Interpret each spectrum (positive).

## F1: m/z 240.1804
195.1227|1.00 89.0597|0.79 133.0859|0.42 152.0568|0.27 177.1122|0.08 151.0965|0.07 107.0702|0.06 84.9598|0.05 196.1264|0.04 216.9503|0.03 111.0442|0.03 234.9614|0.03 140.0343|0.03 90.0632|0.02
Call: Losses from the precursor: C2H7N to 195.1227. Likely 3,6,9,12-Tetraoxatetradecan-1-ol, CCOCCOCCOCCOCCO (C10H22O5, [M+NH4]+). Class: Organooxygen compounds. tR 26 s.
Possible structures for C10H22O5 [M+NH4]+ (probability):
  3,6,9,12-Tetraoxatetradecan-1-ol, CCOCCOCCOCCOCCO, p=72%
  not listed, p=28%

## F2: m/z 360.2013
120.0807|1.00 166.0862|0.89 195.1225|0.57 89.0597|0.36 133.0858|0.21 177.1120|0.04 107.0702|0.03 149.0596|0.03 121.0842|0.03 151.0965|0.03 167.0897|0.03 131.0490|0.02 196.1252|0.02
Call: Low-mass fragments fit 120.0807 C8H10N+, 89.0597 C4H9O2+. Often a marker: 120.0807 (phenylalanine immonium), 89.0597 (polyethylene glycol unit); isomers are possible. Candidate ion formulas, none certain: C17H30NO7+ (93% of fragment height). tR 27 s.

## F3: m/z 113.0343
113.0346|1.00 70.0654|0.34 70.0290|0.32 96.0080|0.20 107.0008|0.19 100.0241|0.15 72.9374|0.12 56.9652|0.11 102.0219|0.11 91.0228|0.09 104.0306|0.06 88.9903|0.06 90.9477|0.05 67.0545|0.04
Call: Losses from the precursor: NH3 to 96.0080, HNCO to 70.0290. Likely formula C4H4N2O2 ([M+H]+, ion C4H5N2O2+). tR 22 s.

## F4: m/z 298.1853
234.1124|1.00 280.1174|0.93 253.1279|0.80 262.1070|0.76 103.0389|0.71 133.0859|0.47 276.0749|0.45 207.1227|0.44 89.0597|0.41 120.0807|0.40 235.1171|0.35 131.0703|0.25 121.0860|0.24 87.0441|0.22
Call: Losses from the precursor: C2H7N to 253.1279, C3H9NO2 to 207.1227. Ion formula C12H28NO7+; adduct and structure open. This scan alone may not settle the call. tR 33 s.

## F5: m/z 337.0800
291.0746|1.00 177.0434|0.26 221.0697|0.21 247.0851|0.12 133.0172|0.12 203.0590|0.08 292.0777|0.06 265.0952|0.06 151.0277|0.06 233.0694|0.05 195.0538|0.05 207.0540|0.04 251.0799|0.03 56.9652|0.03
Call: Reads as metal adduct ion. tR 35 s.

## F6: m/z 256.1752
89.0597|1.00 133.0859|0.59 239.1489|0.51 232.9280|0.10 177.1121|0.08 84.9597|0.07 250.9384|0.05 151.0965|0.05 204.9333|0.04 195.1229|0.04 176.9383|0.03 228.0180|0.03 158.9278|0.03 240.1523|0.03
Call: Losses from the precursor: NH3 to 239.1489. Likely pentaethylene glycol, OCCOCCOCCOCCOCCO or a close isomer (C10H22O6, [M+NH4]+). Class: Organooxygen compounds. tR 34 s.
Possible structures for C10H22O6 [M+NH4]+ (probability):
  pentaethylene glycol, OCCOCCOCCOCCOCCO, p=45%
  not listed, p=55%

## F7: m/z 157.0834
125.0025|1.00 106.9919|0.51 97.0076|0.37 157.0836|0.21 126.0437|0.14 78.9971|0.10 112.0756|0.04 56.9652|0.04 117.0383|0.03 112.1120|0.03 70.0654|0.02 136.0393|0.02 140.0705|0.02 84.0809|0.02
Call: Best ion formula, uncertain: C6H14NaO3+. This scan alone may not settle the call. Much of the strong signal is not assigned to this ion. tR 32 s.

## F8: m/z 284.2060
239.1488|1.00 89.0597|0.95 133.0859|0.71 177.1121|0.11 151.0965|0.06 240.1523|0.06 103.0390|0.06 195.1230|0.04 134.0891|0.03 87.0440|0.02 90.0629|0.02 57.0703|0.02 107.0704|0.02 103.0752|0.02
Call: Losses from the precursor: C2H7N to 239.1488. Tentatively 3,6,9,12,15-Pentaoxaheptadecan-1-ol, CCOCCOCCOCCOCCOCCO (C12H26O6, [M+NH4]+). Class: Organooxygen compounds. tR 35 s.
Possible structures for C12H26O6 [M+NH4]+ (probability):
  3,6,9,12,15-Pentaoxaheptadecan-1-ol, CCOCCOCCOCCOCCOCCO, p=55%
  not listed, p=45%

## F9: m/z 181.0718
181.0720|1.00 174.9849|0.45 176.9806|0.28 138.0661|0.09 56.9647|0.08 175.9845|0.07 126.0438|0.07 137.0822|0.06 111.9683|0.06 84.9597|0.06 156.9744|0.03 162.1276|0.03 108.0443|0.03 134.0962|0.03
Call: Losses from the precursor: HNCO to 138.0661, CO2 to 137.0822. Likely formula C7H8N4O2 ([M+H]+, ion C7H9N4O2+). tR 34 s.

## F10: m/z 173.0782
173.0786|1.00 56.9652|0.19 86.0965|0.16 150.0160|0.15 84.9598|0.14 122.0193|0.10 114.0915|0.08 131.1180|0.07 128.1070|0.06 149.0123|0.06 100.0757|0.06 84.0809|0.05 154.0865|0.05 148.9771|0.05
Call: No annotation. tR 37 s.

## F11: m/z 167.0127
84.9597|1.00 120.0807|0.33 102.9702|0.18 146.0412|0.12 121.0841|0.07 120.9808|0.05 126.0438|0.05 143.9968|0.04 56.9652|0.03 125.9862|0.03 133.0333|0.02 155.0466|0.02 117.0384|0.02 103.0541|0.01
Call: Reads as calcium adduct ion (CaC5H7N2O2+). tR 35 s.

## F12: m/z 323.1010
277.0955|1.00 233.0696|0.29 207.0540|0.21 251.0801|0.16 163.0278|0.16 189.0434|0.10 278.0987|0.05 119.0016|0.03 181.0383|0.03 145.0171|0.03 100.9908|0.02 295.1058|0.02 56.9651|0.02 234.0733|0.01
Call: Reads as metal adduct ion. tR 35 s.

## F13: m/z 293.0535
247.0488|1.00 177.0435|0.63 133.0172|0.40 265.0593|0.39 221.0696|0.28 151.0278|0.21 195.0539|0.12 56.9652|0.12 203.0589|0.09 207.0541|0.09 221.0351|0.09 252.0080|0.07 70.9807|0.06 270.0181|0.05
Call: Reads as calcium adduct ion (CaC9H17O8+). tR 29 s.

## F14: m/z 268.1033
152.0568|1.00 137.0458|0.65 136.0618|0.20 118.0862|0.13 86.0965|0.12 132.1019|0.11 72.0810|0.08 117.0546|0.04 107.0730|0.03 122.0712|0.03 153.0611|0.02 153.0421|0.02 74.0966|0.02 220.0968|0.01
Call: Losses from the precursor: C5H8O4 to 136.0618. Likely Adenosine, Nc1ncnc2c1ncn2C1OC(CO)C(O)C1O (C10H13N5O4, [M+H]+). Class: Purine nucleosides. tR 22 s.
Possible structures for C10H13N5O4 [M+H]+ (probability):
  Adenosine, Nc1ncnc2c1ncn2C1OC(CO)C(O)C1O, p=74%
  not listed, p=26%

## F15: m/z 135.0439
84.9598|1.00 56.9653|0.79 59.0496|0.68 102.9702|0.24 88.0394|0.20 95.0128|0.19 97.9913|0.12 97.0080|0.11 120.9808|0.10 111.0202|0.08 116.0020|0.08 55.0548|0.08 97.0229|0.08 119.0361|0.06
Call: Best ion formula, uncertain: C8H7O2+. This scan alone may not settle the call. Much of the strong signal is not assigned to this ion. tR 36 s.

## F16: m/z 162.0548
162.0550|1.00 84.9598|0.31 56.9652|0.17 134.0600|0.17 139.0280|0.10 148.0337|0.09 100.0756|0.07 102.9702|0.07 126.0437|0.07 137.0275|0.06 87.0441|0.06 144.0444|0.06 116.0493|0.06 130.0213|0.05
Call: Losses from the precursor: H2O to 144.0444, CO to 134.0600, CH2O2 to 116.0493. Likely formula C9H7NO2 ([M+H]+, ion C9H8NO2+). tR 28 s.

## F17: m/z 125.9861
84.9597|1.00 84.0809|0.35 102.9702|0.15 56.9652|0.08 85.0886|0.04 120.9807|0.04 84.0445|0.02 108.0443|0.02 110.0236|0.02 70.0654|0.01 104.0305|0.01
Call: Reads as inorganic or metal-containing ion. tR 23 s.

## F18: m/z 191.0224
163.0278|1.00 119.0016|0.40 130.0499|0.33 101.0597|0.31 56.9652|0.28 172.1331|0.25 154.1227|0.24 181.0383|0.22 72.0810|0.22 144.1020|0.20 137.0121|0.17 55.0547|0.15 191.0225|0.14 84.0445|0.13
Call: Reads as calcium adduct ion (CaC5H11O5+). This scan alone may not settle the call. tR 22 s.

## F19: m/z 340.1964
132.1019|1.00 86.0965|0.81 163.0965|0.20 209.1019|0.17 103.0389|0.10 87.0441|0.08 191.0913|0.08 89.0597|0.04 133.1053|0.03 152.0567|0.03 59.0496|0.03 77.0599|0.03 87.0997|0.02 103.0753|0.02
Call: Best ion formula, uncertain: C14H30NO8+. tR 24 s.

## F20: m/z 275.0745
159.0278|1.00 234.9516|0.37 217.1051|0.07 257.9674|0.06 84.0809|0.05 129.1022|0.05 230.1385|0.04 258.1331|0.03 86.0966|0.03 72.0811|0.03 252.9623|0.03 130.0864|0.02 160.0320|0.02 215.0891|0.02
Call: [M+Na]+ of C10H12N4O4; a weak lead is Deoxyinosine, O=c1[nH]cnc2c1ncn2C1CC(O)C(CO)O1 or something close to it. Class: Purine nucleosides. tR 26 s.
Possible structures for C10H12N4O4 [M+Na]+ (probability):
  Deoxyinosine, O=c1[nH]cnc2c1ncn2C1CC(O)C(CO)O1, p=44%
  not listed, p=56%

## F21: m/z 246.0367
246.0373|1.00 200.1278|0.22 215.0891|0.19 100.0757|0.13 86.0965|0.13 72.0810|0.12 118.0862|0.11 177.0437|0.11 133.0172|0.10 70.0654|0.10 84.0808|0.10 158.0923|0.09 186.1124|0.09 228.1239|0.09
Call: Ion formula C10H9NNaO5+; adduct and structure open. Another ion of the same compound would help confirm this. tR 29 s.

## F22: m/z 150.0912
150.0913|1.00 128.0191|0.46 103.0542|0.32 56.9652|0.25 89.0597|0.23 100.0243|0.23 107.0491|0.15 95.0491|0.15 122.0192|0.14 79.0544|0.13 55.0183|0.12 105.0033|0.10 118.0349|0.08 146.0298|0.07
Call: Best ion formula, uncertain: C9H12NO+. tR 30 s.

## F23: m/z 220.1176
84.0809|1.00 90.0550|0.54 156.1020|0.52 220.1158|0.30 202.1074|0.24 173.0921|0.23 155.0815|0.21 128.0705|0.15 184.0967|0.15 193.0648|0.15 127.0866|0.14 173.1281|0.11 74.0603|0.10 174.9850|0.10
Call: Losses from the precursor: H2O to 202.1074, 2 H2O to 184.0967, CH2O2 + H2O to 156.1020. Likely pantothenic acid, CC(C)(CO)C(O)C(=O)NCCC(=O)O or a close isomer (C9H17NO5, [M+H]+). tR 26 s.
Possible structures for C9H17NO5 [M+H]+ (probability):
  pantothenic acid, CC(C)(CO)C(O)C(=O)NCCC(=O)O, p=47%
  3-[(2,4-dihydroxy-4-methylpentanoyl)amino]propanoic acid, CC(C)(O)CC(O)C(=O)NCCC(=O)O, p=4%
  not listed, p=49%

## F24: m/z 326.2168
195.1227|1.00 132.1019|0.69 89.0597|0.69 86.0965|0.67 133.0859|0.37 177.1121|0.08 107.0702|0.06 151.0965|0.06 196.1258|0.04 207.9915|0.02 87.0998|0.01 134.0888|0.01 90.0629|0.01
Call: Best ion formula, uncertain: C14H32NO7+. Another ion of the same compound would help confirm this. tR 25 s.

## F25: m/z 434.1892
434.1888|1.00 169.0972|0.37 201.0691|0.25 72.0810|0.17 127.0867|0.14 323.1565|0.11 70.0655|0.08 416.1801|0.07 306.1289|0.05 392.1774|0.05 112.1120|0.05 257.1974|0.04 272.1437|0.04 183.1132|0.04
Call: Losses from the precursor: H2O to 416.1801, C2H2O to 392.1774. Likely formula C17H31N5O4S2 ([M+H]+, ion C17H32N5O4S2+). Class: Carboxylic acids and derivatives. tR 27 s.

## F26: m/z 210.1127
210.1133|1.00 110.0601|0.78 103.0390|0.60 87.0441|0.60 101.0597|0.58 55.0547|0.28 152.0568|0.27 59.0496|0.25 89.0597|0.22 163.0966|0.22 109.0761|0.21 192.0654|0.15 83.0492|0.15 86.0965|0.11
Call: Likely formula C11H15NO3 ([M+H]+, ion C11H16NO3+). tR 22 s.
Possible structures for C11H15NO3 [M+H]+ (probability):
  5-(2-methyl-6-oxo-1-pyridinyl)pentanoic acid, Cc1cccc(=O)n1CCCCC(=O)O, p=6%
  5-(4-methyl-2-oxo-1-pyridinyl)pentanoic acid, Cc1ccn(CCCCC(=O)O)c(=O)c1, p=5%
  4-(4-hydroxyanilino)pentanoic acid, CC(CCC(=O)O)Nc1ccc(O)cc1, p=4%
  not listed, p=85%

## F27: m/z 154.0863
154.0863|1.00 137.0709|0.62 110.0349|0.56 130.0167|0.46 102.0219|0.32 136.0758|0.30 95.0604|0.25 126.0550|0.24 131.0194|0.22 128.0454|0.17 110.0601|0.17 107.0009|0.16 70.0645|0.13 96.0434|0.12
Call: Losses from the precursor: H2O to 136.0758, C2H4 to 126.0550. Ion formula C8H12NO2+; adduct and structure open. This scan alone may not settle the call. tR 22 s.

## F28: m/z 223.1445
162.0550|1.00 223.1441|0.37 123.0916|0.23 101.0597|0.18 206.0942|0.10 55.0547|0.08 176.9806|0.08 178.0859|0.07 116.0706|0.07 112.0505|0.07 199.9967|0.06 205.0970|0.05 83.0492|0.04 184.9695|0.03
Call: Ion formula C12H19N2O2+; adduct and structure open. This scan alone may not settle the call. Much of the strong signal is not assigned to this ion. tR 28 s.

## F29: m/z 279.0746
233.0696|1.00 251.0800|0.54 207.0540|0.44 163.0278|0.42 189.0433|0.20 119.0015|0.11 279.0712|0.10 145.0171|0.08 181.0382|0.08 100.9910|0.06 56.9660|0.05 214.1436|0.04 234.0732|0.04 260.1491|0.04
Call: Reads as metal adduct ion. tR 26 s.

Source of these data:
Source: Homo sapiens
Mass spectrometer: Q Exactive
Study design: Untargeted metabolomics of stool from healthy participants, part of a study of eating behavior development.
Extract: ethanol-water (9:1)
Clinical group: healthy
Method: C18 RP-UHPLC, Q Exactive, positive mode
Material: stool
Title: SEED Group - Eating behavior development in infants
